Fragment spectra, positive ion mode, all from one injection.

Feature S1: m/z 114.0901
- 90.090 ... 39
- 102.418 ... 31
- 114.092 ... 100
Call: Composition C6H12NO+; not identified further. A better scan would help confirm this. Observed at 48 s.

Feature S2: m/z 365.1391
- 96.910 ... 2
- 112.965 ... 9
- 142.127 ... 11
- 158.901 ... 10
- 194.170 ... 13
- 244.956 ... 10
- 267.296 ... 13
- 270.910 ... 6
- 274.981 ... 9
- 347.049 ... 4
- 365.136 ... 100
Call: Ion formula probably C20H22NaO5+. This ion alone may not settle the call. Observed at 100 s.

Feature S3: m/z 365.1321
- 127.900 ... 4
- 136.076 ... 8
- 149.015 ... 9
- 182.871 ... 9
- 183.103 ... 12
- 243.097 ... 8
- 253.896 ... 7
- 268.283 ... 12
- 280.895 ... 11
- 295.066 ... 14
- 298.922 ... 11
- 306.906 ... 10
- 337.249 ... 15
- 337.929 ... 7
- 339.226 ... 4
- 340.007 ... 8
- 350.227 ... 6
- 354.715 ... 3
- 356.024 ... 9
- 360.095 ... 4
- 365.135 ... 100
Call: Ion formula probably C20H22NaO5+. This ion alone may not settle the call. Observed at 114 s.

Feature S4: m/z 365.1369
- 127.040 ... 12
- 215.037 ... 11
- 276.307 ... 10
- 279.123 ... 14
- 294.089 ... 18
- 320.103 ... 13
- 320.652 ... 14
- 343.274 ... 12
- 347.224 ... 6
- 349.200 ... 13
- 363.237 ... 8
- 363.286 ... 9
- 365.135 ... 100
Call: Ion formula probably C20H22NaO5+. This ion alone may not settle the call. Observed at 123 s.

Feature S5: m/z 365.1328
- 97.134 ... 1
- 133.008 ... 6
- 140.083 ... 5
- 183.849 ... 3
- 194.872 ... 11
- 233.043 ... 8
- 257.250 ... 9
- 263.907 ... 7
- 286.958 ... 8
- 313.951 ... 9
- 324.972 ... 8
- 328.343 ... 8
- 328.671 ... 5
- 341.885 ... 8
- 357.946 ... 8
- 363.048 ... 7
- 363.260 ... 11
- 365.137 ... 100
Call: Ion formula probably C20H22NaO5+. This ion alone may not settle the call. Observed at 138 s.

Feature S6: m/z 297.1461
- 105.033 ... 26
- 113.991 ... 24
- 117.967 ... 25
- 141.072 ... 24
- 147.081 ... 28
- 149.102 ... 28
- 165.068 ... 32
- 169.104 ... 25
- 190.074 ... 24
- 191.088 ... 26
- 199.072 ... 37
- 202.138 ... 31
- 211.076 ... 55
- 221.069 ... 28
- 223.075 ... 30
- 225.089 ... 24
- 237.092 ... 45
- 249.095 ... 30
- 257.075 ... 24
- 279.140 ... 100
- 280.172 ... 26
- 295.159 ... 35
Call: Ion formula probably C14H21N2O5+. The call may need more than this one scan. Much of the strong signal is not assigned to this ion. Observed at 194 s.

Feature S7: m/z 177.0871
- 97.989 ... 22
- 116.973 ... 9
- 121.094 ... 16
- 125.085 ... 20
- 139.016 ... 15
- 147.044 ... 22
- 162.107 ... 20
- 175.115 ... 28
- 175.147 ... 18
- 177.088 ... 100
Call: Ion formula probably C9H14NaO2+. This ion alone may not settle the call. Much of the strong signal is not assigned to this ion. Observed at 286 s.

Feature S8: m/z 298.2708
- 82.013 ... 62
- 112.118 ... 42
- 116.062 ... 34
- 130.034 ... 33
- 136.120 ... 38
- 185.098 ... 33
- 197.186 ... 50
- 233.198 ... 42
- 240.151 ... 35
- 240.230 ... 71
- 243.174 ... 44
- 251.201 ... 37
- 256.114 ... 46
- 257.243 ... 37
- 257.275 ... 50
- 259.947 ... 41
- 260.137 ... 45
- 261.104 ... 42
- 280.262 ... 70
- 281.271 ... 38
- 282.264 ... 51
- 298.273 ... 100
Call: Ion formula probably C18H36NO2+. A better scan would help confirm this. Much of the strong signal is not assigned to this ion. Observed at 313 s.

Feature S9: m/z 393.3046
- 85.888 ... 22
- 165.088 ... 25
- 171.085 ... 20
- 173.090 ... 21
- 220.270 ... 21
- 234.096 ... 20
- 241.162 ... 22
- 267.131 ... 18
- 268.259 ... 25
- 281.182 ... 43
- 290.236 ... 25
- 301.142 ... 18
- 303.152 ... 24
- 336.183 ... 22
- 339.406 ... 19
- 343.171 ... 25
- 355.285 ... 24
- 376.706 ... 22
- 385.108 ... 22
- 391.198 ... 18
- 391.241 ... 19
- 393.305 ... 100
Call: Ion formula probably C21H42N2NaO3+. This ion alone may not settle the call. Observed at 336 s.

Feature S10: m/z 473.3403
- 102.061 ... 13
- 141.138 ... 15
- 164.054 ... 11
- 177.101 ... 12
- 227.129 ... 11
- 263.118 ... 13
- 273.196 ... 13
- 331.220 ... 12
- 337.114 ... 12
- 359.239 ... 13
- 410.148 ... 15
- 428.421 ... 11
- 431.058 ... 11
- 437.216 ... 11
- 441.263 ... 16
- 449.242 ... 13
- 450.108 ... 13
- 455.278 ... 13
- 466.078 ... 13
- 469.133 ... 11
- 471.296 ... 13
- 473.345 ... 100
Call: Ion formula probably C24H50NaO7+. This ion alone may not settle the call. Much of the strong signal is not assigned to this ion. Observed at 404 s.

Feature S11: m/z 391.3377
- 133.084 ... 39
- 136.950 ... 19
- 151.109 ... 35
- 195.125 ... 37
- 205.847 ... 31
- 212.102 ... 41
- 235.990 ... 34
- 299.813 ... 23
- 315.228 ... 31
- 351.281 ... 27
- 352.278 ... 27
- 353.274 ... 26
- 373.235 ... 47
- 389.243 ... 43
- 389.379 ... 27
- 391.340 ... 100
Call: Ion formula probably C22H47O5+. A better scan would help confirm this. Much of the strong signal is not assigned to this ion. Observed at 449 s.

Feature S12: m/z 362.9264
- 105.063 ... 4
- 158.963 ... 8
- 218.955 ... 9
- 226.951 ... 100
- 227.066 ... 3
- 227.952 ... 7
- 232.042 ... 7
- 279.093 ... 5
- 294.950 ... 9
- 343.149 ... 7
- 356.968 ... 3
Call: Likely inorganic or metal-containing ion. Estimated probability 0.80. Observed at 596 s.

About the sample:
Source: Homo sapiens
Acquired on: maXis
Preparation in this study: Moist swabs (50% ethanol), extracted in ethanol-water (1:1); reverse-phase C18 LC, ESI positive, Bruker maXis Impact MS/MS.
Sample: method: electrospray ionization (positive), C18 reverse phase, maXis Impact; material: skin swab; clinical group: healthy; extract: ethanol-water (1:1)
Study: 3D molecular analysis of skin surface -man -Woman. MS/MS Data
